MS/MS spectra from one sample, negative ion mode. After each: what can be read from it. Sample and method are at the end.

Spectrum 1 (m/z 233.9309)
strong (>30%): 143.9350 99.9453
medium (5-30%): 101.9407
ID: Likely inorganic or metal-containing ion. Confidence 0.80. tR 19.8 min. Collision energy 20.

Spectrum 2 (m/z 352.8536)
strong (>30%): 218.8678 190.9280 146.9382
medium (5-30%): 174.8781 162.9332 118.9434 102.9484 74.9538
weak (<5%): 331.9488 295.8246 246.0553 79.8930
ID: Likely inorganic or metal-containing ion. Confidence 0.80. tR 19.8 min. Collision energy 20.

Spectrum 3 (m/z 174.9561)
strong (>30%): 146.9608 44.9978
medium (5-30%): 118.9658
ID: Likely inorganic or metal-containing ion. Confidence 0.80. tR 19.8 min. Collision energy 20.

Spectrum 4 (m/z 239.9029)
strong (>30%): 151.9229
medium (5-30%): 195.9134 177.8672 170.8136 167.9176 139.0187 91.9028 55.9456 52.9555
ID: Likely inorganic or metal-containing ion. Confidence 0.80. tR 19.8 min. Collision energy 20.

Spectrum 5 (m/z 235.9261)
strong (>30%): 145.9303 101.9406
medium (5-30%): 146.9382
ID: Likely inorganic or metal-containing ion. Confidence 0.80. tR 19.8 min. Collision energy 20.

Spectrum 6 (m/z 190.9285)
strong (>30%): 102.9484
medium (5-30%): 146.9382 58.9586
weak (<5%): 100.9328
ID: Likely inorganic or metal-containing ion. Confidence 0.80. tR 19.8 min. Collision energy 20.

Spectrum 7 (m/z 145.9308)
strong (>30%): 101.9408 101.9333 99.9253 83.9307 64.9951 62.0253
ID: Likely inorganic or metal-containing ion. Confidence 0.80. tR 19.8 min. Collision energy 20.

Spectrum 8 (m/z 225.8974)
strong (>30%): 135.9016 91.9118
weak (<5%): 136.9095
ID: Likely inorganic or metal-containing ion. Confidence 0.80. tR 19.8 min. Collision energy 20.

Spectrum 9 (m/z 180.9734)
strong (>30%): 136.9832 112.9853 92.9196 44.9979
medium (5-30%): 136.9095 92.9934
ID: Likely inorganic or metal-containing ion. Confidence 0.80. tR 19.8 min. Collision energy 20.

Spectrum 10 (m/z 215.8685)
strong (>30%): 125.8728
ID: Likely inorganic or metal-containing ion. Confidence 0.80. tR 19.8 min. Collision energy 20.

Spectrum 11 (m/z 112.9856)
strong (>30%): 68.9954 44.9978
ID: Composition C2F3O2-; not identified further. Much of the strong signal is not assigned to this ion. tR 19.8 min. Collision energy 20.

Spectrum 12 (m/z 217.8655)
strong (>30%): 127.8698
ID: Likely inorganic or metal-containing ion. This scan alone may not settle the call. Confidence 0.78. tR 19.8 min. Collision energy 20.

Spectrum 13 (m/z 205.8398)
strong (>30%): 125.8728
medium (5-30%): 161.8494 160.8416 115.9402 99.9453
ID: Likely inorganic or metal-containing ion. Confidence 0.80. tR 19.8 min. Collision energy 20.

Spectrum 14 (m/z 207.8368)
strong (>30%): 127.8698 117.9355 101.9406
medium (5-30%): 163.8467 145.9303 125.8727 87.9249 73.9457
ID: Likely inorganic or metal-containing ion. Confidence 0.80. The spectrum may be mixed. tR 19.8 min. Collision energy 20.

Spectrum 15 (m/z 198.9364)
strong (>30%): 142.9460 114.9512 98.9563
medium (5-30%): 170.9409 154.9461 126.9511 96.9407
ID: Likely inorganic or metal-containing ion. Confidence 0.80. tR 19.8 min. Collision energy 20.

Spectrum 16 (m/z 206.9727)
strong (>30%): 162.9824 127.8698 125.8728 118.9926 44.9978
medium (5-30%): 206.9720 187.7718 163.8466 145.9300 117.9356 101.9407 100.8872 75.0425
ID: Likely inorganic or metal-containing ion. Confidence 0.80. tR 19.8 min. Collision energy 20.

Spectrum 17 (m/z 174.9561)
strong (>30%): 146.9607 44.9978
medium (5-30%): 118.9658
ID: Likely inorganic or metal-containing ion. Confidence 0.80. tR 19.8 min. Collision energy 20.

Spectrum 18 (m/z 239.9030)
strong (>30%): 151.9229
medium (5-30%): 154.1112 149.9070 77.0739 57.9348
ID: Likely inorganic or metal-containing ion. Confidence 0.65. tR 19.9 min. Collision energy 20.

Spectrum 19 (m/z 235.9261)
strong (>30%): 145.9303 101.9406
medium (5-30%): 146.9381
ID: Likely inorganic or metal-containing ion. Confidence 0.80. tR 19.9 min. Collision energy 20.

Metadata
Sample origin: Homo sapiens
Mass spectrometer: Thermo Orbitrap Fusion Lumos Tribrid
Preparation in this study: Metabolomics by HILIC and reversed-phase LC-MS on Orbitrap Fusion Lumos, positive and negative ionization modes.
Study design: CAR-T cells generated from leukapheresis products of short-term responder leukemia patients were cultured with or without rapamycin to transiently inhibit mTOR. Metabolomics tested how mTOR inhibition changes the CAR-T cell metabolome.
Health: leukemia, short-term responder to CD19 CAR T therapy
Material: CAR-T cells
Treatment: untreated control
Method: reversed-phase negative mode
Dataset: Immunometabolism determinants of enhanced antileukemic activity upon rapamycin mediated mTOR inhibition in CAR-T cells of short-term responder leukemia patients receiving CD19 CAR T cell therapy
